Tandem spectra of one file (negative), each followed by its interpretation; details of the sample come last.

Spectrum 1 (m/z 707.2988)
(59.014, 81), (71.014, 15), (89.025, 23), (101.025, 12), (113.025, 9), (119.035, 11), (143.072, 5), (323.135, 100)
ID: Tentative formulas, best first: C39H48O10P- (score 0.35, explains 97%); C29H47N4O16- (score 0.34, explains 97%); C28H51O20- (score 0.27, explains 97%). Fragments with one fitting formula: 119.035 C4H7O4-, 113.025 C5H5O3-, 101.025 C4H5O3-, 89.025 C3H5O3-, 71.014 C3H3O2-, 59.014 C2H3O2-. Possible markers: 89.025 (lactate). Energy setting: 27.5.

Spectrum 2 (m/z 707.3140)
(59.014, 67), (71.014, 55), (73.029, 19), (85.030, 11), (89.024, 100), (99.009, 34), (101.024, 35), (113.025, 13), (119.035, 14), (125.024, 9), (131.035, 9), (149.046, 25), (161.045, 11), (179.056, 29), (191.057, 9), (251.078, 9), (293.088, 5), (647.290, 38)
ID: Best ion formula, uncertain: C32H51O17-. Energy setting: 27.5.
Annotated peaks: 59.014 = C2H3O2-; 71.014 = C3H3O2-; 73.029 = C3H5O2-; 85.030 = C4H5O2-; 89.024 = C3H5O3-; 99.009 = C4H3O3-; 101.024 = C4H5O3-; 113.025 = C5H5O3-; 119.035 = C4H7O4-; 125.024 = C6H5O3-; 131.035 = C5H7O4-; 149.046 = C5H9O5-; 161.045 = C6H9O5-; 179.056 = C6H11O6-; 191.057 = C7H11O6-; 251.078 = C9H15O8-; 293.088 = C11H17O9-; 647.290 = C30H47O15- (C2H4O2 lost)

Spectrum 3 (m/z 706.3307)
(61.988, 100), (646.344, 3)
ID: Tentative formulas, best first: C32H52NO16- (score 0.28, explains 93%). Energy setting: 27.5.

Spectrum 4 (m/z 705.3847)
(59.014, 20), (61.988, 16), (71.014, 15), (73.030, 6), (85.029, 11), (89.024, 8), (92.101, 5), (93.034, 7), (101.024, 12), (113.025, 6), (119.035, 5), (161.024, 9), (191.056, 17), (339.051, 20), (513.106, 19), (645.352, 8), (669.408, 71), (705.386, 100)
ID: Losses from the precursor: HCl to 669.408. Fragments with one fitting formula: 113.025 C5H5O3-, 101.024 C4H5O3-, 93.034 C6H5O-, 89.024 C3H5O3-, 85.029 C4H5O2-, 73.030 C3H5O2-, 71.014 C3H3O2-, 59.014 C2H3O2-. Energy setting: 27.5.

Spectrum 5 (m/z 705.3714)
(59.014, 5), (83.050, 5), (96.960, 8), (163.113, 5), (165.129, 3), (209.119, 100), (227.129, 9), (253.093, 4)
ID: Best ion formula, uncertain: C34H57O15-. Energy setting: 27.5.
Annotated peaks: 59.014 = C2H3O2-; 83.050 = C5H7O-; 163.113 = C11H15O-; 209.119 = C12H17O3-; 227.129 = C12H19O4-; 253.093 = C9H17O8-

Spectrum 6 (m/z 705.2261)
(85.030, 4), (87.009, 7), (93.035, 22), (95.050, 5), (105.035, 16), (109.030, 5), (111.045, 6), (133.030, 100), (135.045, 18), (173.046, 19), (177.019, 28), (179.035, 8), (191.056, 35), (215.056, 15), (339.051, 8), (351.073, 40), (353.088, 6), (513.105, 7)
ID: Tentative formulas, best first: C30H41O19- (score 0.54, explains 96%). If right, neutral C30H42O19, [M-H]-. Under C30H41O19-: peaks explained: 353.088 C16H17O9-, 351.073 C16H15O9-, 339.051 C18H11O7-, 215.056 C9H11O6-, 191.056 C7H11O6-, 179.035 C9H7O4-, 177.019 C9H5O4-, 173.046 C7H9O5-, 135.045 C8H7O2-, 133.030 C8H5O2-, 111.045 C6H7O2-, 109.030 C6H5O2-, 105.035 C7H5O-, 95.050 C6H7O-, 93.035 C6H5O-, 87.009 C3H3O3-. Energy setting: 27.5.

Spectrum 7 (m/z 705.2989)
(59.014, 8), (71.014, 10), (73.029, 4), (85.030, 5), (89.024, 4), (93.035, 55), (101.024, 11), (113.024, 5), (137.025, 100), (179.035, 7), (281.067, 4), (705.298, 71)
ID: Tentative formulas, best first: C32H49O17- (score 0.38, explains 97%). Fragments with one fitting formula: 101.024 C4H5O3-, 93.035 C6H5O-, 85.030 C4H5O2-, 71.014 C3H3O2-, 59.014 C2H3O2-. Possible markers: 93.035 (phenolate). Energy setting: 27.5.

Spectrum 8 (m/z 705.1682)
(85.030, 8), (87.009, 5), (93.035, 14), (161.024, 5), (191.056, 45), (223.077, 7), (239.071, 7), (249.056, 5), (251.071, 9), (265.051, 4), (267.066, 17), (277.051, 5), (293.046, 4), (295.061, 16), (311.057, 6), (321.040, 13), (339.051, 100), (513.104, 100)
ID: Best ion formula, uncertain: C32H33O18-. Energy setting: 27.5.
Annotated peaks: 85.030 = C4H5O2-; 87.009 = C3H3O3-; 93.035 = C6H5O-; 161.024 = C9H5O3-; 191.056 = C7H11O6-; 223.077 = C15H11O2-; 239.071 = C15H11O3-; 249.056 = C16H9O3-; 251.071 = C16H11O3-; 265.051 = C16H9O4-; 267.066 = C16H11O4-; 277.051 = C17H9O4-; 293.046 = C17H9O5-; 295.061 = C17H11O5-; 311.057 = C17H11O6-; 339.051 = C18H11O7-; 513.104 = C25H21O12- (C7H12O6 lost)

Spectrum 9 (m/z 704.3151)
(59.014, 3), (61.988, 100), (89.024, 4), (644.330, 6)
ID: Tentative formulas, best first: C32H50NO16- (score 0.25, explains 93%). Energy setting: 27.5.

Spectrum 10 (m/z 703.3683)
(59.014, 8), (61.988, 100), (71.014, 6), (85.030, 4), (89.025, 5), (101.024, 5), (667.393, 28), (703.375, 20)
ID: Losses from the precursor: HCl to 667.393. Fragments with one fitting formula: 101.024 C4H5O3-, 89.025 C3H5O3-, 71.014 C3H3O2-, 59.014 C2H3O2-. Energy setting: 27.5.

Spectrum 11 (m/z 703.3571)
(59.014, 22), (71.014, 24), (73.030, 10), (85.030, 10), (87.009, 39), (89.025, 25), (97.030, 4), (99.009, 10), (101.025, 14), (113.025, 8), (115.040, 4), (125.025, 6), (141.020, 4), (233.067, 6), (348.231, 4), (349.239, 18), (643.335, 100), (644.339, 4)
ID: Likely formula C32H52O13 ([M+CH3COO]-, ion C34H55O15-). Energy setting: 27.5.
Annotated peaks: 59.014 = C2H3O2-; 71.014 = C3H3O2-; 73.030 = C3H5O2-; 85.030 = C4H5O2-; 87.009 = C3H3O3-; 89.025 = C3H5O3-; 99.009 = C4H3O3-; 101.025 = C4H5O3-; 113.025 = C5H5O3-; 115.040 = C5H7O3-; 125.025 = C6H5O3-; 141.020 = C6H5O4-; 233.067 = C9H13O7-; 349.239 = C21H33O4-; 643.335 = C32H51O13- (C2H4O2 lost)

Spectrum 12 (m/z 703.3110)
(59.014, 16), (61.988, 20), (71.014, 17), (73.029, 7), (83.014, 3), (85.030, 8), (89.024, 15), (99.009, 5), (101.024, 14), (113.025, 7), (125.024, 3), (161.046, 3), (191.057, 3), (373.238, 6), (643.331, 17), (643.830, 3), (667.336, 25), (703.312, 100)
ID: Losses from the precursor: HCl to 667.336. Fragments with one fitting formula: 161.046 C6H9O5-, 125.024 C6H5O3-, 113.025 C5H5O3-, 101.024 C4H5O3-, 99.009 C4H3O3-, 89.024 C3H5O3-, 85.030 C4H5O2-, 83.014 C4H3O2-, 73.029 C3H5O2-, 71.014 C3H3O2-, 59.014 C2H3O2-. Possible markers: 113.025 (hexuronic acid or hexose fragment), 89.024 (lactate). Energy setting: 27.5.

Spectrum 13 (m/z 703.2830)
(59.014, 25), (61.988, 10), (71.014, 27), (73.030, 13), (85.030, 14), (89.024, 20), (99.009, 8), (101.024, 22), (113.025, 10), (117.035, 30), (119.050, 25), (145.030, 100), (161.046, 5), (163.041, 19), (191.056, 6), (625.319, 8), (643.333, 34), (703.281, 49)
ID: Fragments with one fitting formula: 113.025 C5H5O3-, 101.024 C4H5O3-, 99.009 C4H3O3-, 89.024 C3H5O3-, 85.030 C4H5O2-, 73.030 C3H5O2-, 71.014 C3H3O2-, 59.014 C2H3O2-. Possible markers: 89.024 (lactate). Energy setting: 27.5.

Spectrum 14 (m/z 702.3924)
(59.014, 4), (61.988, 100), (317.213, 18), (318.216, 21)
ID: Not annotated. Energy setting: 27.5.

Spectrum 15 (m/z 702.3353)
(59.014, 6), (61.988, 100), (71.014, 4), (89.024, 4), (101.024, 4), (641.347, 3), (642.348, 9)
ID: Tentative formulas, best first: C33H52NO15- (score 0.34, explains 91%). Fragments with one fitting formula: 59.014 C2H3O2-. Energy setting: 27.5.

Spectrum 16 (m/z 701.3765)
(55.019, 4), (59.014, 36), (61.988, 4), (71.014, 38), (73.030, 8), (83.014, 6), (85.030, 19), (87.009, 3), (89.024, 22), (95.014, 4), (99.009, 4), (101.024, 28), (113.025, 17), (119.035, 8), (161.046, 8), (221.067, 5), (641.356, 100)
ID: [M+CH3COO]- of C33H54O12; probably CC(C)(CCC(O)C(C)(O)C1CCC2(O)C3=CC(=O)C4CC(O)C(O)CC4(C)C3CCC12C)OC1OC(CO)C(O)C(O)C1O or a near isomer. Likely class: Steroids and steroid derivatives. Energy setting: 27.5.
Annotated peaks: 59.014 = C2H3O2-; 71.014 = C3H3O2-; 73.030 = C3H5O2-; 83.014 = C4H3O2-; 85.030 = C4H5O2-; 89.024 = C3H5O3-; 101.024 = C4H5O3-; 113.025 = C5H5O3-; 119.035 = C4H7O4-; 161.046 = C6H9O5-; 221.067 = C8H13O7-; 641.356 = C33H53O12- (C2H4O2 lost)

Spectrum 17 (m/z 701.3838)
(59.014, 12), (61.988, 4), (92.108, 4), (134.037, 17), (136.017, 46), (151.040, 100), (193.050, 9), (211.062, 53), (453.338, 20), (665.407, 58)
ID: Losses from the precursor: HCl to 665.407. Fragments with one fitting formula: 59.014 C2H3O2-. Energy setting: 27.5.

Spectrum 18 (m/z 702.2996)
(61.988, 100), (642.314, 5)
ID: Tentative formulas, best first: C32H48NO16- (score 0.39, explains 92%). Energy setting: 27.5.

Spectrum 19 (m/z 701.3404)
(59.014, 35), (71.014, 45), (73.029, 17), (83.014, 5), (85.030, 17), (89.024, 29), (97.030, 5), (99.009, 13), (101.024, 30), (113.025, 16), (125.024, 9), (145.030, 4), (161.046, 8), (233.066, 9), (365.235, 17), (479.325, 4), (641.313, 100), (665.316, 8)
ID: Likely formula C32H50O13 ([M+CH3COO]-, ion C34H53O15-). Energy setting: 27.5.
Chance of each structure for C32H50O13 [M+CH3COO]-: 0.17 Steviolbioside, C=C1CC23CCC4C(C)(C(=O)O)CCCC4(C)C2CCC1(OC1OC(CO)C(O)C(O)C1OC1OC(CO)C(O)C(O)C1O)C3; 0.83 something else
Annotated peaks: 59.014 = C2H3O2-; 71.014 = C3H3O2-; 73.029 = C3H5O2-; 83.014 = C4H3O2-; 85.030 = C4H5O2-; 89.024 = C3H5O3-; 97.030 = C5H5O2-; 99.009 = C4H3O3-; 101.024 = C4H5O3-; 113.025 = C5H5O3-; 125.024 = C6H5O3-; 145.030 = C9H5O2-; 161.046 = C6H9O5-; 233.066 = C9H13O7-; 365.235 = C21H33O5-; 665.316 = C34H49O13- (2 H2O lost)

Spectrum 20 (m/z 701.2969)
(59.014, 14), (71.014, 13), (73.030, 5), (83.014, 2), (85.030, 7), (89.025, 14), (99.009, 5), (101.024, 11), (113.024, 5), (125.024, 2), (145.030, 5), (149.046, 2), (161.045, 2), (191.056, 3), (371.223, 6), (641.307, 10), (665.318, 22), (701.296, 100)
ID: Fragments with one fitting formula: 149.046 C5H9O5-, 125.024 C6H5O3-, 113.024 C5H5O3-, 101.024 C4H5O3-, 99.009 C4H3O3-, 89.025 C3H5O3-, 85.030 C4H5O2-, 83.014 C4H3O2-, 73.030 C3H5O2-, 71.014 C3H3O2-, 59.014 C2H3O2-. Possible markers: 113.024 (hexuronic acid or hexose fragment), 89.025 (lactate). Energy setting: 27.5.

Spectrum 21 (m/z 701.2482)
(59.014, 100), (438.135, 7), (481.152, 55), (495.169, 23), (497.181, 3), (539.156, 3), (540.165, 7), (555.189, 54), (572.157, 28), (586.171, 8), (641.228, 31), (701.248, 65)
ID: Losses from the precursor: C2H4O2 to 641.228. Fragments with one fitting formula: 59.014 C2H3O2-. Energy setting: 27.5.

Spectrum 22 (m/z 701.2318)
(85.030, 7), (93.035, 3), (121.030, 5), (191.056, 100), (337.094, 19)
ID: Tentative formulas, best first: C31H41O18- (score 0.47, explains 100%). Fragments with one fitting formula: 85.030 C4H5O2-. Energy setting: 27.5.

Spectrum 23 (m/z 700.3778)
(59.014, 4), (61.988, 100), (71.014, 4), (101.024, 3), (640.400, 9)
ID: Tentative formulas, best first: C42H55NO6P- (score 0.18, explains 96%). Energy setting: 27.5.

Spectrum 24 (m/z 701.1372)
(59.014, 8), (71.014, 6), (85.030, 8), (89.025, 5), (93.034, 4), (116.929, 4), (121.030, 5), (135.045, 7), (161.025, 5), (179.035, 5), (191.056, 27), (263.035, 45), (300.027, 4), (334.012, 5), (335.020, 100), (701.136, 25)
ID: Best ion formula, uncertain: C32H29O18-. Energy setting: 27.5.
Annotated peaks: 59.014 = C2H3O2-; 71.014 = C3H3O2-; 85.030 = C4H5O2-; 89.025 = C3H5O3-; 93.034 = C6H5O-; 121.030 = C7H5O2-; 135.045 = C8H7O2-; 161.025 = C9H5O3-; 179.035 = C9H7O4-; 191.056 = C7H11O6-; 701.136 = precursor

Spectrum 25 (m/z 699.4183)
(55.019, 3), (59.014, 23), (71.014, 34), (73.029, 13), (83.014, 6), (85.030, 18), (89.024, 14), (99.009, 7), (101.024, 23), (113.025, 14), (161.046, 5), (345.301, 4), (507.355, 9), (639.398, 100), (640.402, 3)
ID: Tentative formulas, best first: C33H63O15- (score 0.52, explains 100%). Under C33H63O15-: fragments: 639.398 C31H59O13-, 507.355 C26H51O9-, 345.301 C20H41O4-, 161.046 C6H9O5-, 113.025 C5H5O3-, 101.024 C4H5O3-, 99.009 C4H3O3-, 89.024 C3H5O3-, 85.030 C4H5O2-, 83.014 C4H3O2-, 73.029 C3H5O2-, 71.014 C3H3O2-, 59.014 C2H3O2-. Losses from the precursor: C2H4O2 to 639.398. Energy setting: 27.5.

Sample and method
Study organism: Crataegus pinnatifida
MS platform: Q Exactive
Title: Reference metabolome of Crataegus pinnatifida, several tissues, redundant spectra removed
